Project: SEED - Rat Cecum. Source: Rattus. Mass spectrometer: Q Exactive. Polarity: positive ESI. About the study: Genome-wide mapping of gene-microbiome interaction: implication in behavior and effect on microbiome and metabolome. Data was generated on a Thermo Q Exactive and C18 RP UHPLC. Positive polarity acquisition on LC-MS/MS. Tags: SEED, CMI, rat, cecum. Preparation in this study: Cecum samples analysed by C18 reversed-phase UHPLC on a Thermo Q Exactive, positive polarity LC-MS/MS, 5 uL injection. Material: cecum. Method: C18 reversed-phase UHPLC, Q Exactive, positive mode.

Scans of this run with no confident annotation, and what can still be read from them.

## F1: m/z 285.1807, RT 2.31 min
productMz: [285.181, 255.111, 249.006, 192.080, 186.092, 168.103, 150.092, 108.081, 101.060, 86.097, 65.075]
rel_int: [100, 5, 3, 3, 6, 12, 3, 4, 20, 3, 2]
ion: ["C14H25N2O4+ (precursor)", null, null, null, "C12H12NO+ (C2H13NO3 lost)", "C9H14NO2+", "C9H12NO+", "C7H10N+", "C5H9O2+", "C5H12N+", null]
What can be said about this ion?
C14H25N2O4+; most likely C14H24N2O4 as [M+H]+. No structure assigned. A better scan would help confirm this. Estimated probability 0.76.

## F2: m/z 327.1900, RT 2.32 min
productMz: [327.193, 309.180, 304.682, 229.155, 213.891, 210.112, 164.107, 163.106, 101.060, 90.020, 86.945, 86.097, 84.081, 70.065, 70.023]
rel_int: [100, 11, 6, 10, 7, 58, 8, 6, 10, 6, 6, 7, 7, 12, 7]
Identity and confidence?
Losses from the precursor: H2O to 309.180. Ranked ion formulas (unconfirmed): C16H27N2O5+, score 0.69. The first would be C16H26N2O5 as [M+H]+. Assuming C16H27N2O5+: fragments: 309.180 C16H25N2O4+, 229.155 C11H21N2O3+, 210.112 C11H16NO3+, 164.107 C10H14NO+, 101.060 C5H9O2+, 86.097 C5H12N+, 84.081 C5H10N+, 70.065 C4H8N+. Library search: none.

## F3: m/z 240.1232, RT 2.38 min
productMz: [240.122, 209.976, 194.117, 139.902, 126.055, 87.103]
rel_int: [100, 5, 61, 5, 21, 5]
ion: ["C12H18NO4+ (precursor)", null, "C11H16NO2+ (CH2O2 lost)", null, "C6H8NO2+", null]
Which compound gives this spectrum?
C12H18NO4+; most likely C12H17NO4 as [M+H]+. No structure assigned. Likely class: Carboxylic acids and derivatives. Estimated probability 0.71.

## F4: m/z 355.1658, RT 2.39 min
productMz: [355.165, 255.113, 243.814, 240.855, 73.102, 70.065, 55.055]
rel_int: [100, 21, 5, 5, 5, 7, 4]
ion: ["C20H23N2O4+ (precursor)", "C15H15N2O2+", null, null, null, "C4H8N+", "C4H7+"]
Best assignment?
Best ion formula, uncertain: C20H23N2O4+. This ion alone may not settle the call. Estimated probability 0.58.

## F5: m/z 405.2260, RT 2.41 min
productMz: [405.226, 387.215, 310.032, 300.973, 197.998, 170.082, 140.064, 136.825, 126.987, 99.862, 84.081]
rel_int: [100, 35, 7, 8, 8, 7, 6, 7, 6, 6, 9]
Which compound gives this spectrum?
Losses from the precursor: H2O to 387.215. By mass alone: 170.082 C8H12NO3+, 84.081 C5H10N+. No formula scored well. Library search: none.

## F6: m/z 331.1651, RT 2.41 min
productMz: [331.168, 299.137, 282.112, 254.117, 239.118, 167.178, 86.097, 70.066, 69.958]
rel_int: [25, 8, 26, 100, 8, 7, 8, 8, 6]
ion: ["C18H23N2O4+ (precursor)", null, "C17H16NO3+ (CH7NO lost)", "C16H16NO2+ (C2H7NO2 lost)", "C15H15N2O+ (C3H8O3 lost)", null, "C5H12N+", "C4H8N+", null]
Which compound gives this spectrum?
Best ion formula, uncertain: C18H23N2O4+. Estimated probability 0.62.

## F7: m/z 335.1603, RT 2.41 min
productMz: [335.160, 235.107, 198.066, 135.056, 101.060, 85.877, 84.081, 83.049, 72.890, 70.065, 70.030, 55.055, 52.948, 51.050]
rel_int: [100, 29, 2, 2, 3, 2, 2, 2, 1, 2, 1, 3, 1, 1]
ion: ["C17H23N2O5+ (precursor)", "C12H15N2O3+", null, "C7H7N2O+", "C5H9O2+", null, "C5H10N+", "C5H7O+", null, "C4H8N+", "C3H4NO+", "C4H7+", null, null]
Identity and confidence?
Best ion formula, uncertain: C17H23N2O5+. A better scan would help confirm this. Estimated probability 0.73.
Possible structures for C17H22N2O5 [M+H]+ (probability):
tert-butyl 2-(4-nitrobenzoyl)piperidine-1-carboxylate, CC(C)(C)OC(=O)N1CCCCC1C(=O)c1ccc([N+](=O)[O-])cc1 0.15
other 0.85

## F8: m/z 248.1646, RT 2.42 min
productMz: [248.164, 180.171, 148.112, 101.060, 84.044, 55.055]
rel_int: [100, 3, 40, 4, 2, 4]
ion: ["C15H22NO2+ (precursor)", null, "C10H14N+", "C5H9O2+", "C4H6NO+", "C4H7+"]
Which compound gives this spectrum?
C15H22NO2+; most likely C15H21NO2 as [M+H]+. No structure assigned. Estimated probability 0.88.

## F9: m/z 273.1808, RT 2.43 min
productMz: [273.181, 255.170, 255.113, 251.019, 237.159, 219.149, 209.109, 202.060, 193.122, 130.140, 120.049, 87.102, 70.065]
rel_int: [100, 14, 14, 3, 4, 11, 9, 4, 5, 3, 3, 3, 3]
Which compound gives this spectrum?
Best ion formula, uncertain: C13H25N2O4+.

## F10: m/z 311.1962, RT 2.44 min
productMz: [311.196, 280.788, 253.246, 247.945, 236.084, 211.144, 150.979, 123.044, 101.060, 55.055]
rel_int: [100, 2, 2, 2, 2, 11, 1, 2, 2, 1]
ion: ["C16H27N2O4+ (precursor)", null, null, null, null, "C11H19N2O2+", null, "C7H7O2+", "C5H9O2+", "C4H7+"]
Identity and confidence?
C16H27N2O4+; most likely C16H26N2O4 as [M+H]+. No structure assigned. Estimated probability 0.79.

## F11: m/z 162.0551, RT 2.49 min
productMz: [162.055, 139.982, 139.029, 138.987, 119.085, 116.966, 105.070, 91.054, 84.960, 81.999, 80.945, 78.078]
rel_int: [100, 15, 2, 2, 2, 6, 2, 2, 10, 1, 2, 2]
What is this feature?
Best ion formula, uncertain: C9H8NO2+. A better scan would help confirm this.

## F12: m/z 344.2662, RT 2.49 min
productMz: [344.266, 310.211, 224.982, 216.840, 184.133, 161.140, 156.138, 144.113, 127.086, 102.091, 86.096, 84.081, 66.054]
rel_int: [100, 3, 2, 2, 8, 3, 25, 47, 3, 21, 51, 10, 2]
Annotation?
By mass alone: 161.140 C6H17N4O+, 144.113 C6H14N3O+, 127.086 C6H11N2O+, 102.091 C5H12NO+, 86.096 C5H12N+, 84.081 C5H10N+. Ranked ion formulas (unconfirmed): C16H34N5O3+, score 0.08. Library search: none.

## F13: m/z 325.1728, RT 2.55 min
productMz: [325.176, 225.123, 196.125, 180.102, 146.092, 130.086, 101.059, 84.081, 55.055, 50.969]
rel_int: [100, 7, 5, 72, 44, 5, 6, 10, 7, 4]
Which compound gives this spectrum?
By mass alone: 146.092 C5H12N3O2+, 130.086 C6H12NO2+, 101.059 C5H9O2+, 84.081 C5H10N+, 55.055 C4H7+. No formula scored well. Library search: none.

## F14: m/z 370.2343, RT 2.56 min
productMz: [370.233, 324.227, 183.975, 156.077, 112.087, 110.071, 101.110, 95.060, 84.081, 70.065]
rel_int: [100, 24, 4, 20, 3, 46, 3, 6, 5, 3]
ion: ["C18H32N3O5+ (precursor)", null, null, "C6H10N3O2+", "C5H10N3+", "C5H8N3+", null, "C5H7N2+", "C5H10N+", "C4H8N+"]
Which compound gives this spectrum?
Best ion formula, uncertain: C18H32N3O5+. Likely class: Carboxylic acids and derivatives. Estimated probability 0.84.

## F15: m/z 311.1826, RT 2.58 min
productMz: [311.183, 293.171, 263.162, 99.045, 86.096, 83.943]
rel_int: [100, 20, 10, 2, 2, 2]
ion: ["C15H28NaO5+ (precursor)", "C15H26NaO4+ (H2O lost)", "C14H24NaO3+ (CH4O2 lost)", "C5H7O2+", null, null]
Best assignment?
Best ion formula, uncertain: C15H28NaO5+. Estimated probability 0.87.

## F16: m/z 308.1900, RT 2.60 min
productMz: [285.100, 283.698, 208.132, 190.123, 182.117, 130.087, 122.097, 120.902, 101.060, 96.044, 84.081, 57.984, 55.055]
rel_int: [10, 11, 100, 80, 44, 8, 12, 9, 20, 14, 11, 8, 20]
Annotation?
By mass alone: 122.097 C8H12N+, 101.060 C5H9O2+, 96.044 C5H6NO+, 84.081 C5H10N+, 55.055 C4H7+. No formula scored well. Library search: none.

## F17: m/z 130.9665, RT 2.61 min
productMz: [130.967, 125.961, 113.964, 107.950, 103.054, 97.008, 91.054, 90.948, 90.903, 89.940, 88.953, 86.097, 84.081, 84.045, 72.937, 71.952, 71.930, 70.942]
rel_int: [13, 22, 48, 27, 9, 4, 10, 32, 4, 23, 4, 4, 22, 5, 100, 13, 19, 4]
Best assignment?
Reads as inorganic or metal-containing ion. Estimated probability 0.80.

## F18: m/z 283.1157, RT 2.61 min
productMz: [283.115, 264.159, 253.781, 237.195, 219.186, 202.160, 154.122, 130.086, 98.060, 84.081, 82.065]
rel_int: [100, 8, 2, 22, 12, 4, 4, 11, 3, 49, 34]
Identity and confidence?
By mass alone: 130.086 C6H12NO2+, 98.060 C5H8NO+, 84.081 C5H10N+, 82.065 C5H8N+. No formula scored well. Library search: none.

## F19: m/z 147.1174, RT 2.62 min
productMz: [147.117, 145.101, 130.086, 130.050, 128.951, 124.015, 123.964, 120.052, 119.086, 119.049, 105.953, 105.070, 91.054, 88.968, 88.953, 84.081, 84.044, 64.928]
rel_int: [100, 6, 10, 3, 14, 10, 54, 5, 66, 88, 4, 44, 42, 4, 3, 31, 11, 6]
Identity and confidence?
Losses from the precursor: C2H4 to 119.086, C3H6 to 105.070, C4H8 to 91.054. By mass alone: 145.101 C11H13+, 119.086 C9H11+, 105.070 C8H9+, 91.054 C7H7+. No formula scored well. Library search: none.

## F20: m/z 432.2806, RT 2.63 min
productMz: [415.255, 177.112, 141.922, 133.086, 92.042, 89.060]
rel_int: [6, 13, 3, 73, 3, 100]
ion: [null, "C8H17O4+", null, "C6H13O3+", null, "C4H9O2+"]
Annotation?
[M+NH4]+ of C18H38O10, probably Nonaethylene glycol, OCCOCCOCCOCCOCCOCCOCCOCCOCCO. Likely class: Organooxygen compounds. Estimated probability 0.87.
Possible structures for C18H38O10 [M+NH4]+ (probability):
Nonaethylene glycol, OCCOCCOCCOCCOCCOCCOCCOCCOCCO 0.87
other 0.13

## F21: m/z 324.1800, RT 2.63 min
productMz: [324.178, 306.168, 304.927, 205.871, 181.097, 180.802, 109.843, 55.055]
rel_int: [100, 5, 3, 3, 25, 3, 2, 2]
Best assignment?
Losses from the precursor: H2O to 306.168. By mass alone: 55.055 C4H7+. No formula scored well. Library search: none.

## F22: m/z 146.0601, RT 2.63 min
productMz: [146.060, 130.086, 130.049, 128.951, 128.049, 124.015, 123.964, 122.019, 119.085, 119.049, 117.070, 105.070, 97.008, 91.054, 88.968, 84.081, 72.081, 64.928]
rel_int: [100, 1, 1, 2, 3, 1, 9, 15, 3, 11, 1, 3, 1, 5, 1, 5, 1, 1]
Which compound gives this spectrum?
Composition C9H8NO+; not identified further.

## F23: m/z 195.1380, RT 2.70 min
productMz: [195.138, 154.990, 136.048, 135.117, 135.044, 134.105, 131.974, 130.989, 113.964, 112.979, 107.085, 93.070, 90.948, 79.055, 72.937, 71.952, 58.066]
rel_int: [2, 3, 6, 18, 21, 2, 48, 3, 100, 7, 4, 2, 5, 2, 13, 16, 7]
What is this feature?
C12H19O2+; most likely C12H18O2 as [M+H]+. No structure assigned. Some main peaks are unassigned, so the spectrum may be mixed.

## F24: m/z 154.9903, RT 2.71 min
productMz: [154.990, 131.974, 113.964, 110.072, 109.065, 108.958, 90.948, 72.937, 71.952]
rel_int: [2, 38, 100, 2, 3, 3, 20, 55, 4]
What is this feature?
Reads as inorganic or metal-containing ion. Estimated probability 0.80.

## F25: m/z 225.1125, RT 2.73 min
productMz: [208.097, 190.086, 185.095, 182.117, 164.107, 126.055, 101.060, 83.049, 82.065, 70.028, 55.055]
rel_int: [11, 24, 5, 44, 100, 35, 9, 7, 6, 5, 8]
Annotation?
Best ion formula, uncertain: C12H17O4+. A better scan would help confirm this. Some main peaks are unassigned, so the spectrum may be mixed.
